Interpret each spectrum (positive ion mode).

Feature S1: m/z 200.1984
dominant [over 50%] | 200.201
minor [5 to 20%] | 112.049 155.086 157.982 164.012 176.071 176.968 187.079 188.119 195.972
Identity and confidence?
Best ion formula, uncertain: C12H26NO+. This scan alone may not settle the call. RT 256 s.

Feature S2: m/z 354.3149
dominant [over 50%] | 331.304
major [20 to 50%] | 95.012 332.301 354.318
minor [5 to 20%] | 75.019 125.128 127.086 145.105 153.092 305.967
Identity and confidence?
Best ion formula, uncertain: C23H41NNa+. This ion alone may not settle the call. Much of the strong signal is not assigned to this ion. RT 270 s.

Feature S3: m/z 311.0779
dominant [over 50%] | 311.081 [C12H15N4O4S+ precursor]
major [20 to 50%] | 156.009 156.074
minor [5 to 20%] | 245.101 [C12H13N4O2+ (H2O2S lost)]
trace [up to 5%] | 155.066 157.075 173.053 [C6H9N2O4+ (C6H6N2S lost)] 218.021 [C6H8N3O4S+ (piece *S(=O)(=O)Nc1cc(OC)nc(OC)n1)] 230.081 236.037 [C11H10NO3S+ (CH5N3O lost)]
What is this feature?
[M+H]+ of C12H14N4O4S, probably Sulfadimethoxine, COc1cc(NS(=O)(=O)c2ccc(N)cc2)nc(OC)n1. RT 180 s.
Structure candidates for C12H14N4O4S [M+H]+, most likely first: Sulfadimethoxine, COc1cc(NS(=O)(=O)c2ccc(N)cc2)nc(OC)n1 0.77; sulphamoprine, COc1cc(OC)nc(NS(=O)(=O)c2ccc(N)cc2)n1 0.09; Sulfadoxine, COc1ncnc(NS(=O)(=O)c2ccc(N)cc2)c1OC 0.05; something else 0.09

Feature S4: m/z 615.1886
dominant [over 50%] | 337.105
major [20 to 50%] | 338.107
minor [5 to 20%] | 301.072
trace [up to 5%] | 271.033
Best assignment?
Unknown. RT 145 s.

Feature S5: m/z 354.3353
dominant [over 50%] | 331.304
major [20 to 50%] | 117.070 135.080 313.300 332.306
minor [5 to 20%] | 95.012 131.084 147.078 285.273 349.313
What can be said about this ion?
Composition C22H44NO2+; not identified further. This scan alone may not settle the call. RT 313 s.

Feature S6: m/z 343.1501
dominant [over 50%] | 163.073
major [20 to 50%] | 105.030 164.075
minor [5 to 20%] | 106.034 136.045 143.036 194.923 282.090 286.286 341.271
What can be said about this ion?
Composition C20H23O5+; not identified further. This scan alone may not settle the call. Much of the strong signal is not assigned to this ion. RT 114 s.

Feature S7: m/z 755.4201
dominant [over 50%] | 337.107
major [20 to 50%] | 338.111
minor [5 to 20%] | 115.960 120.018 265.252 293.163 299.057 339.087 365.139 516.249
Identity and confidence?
Unknown. RT 370 s.

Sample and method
Source: Homo sapiens
MS platform: maXis
This injection: run type: standard
Data set: DrugMetabolism
Repository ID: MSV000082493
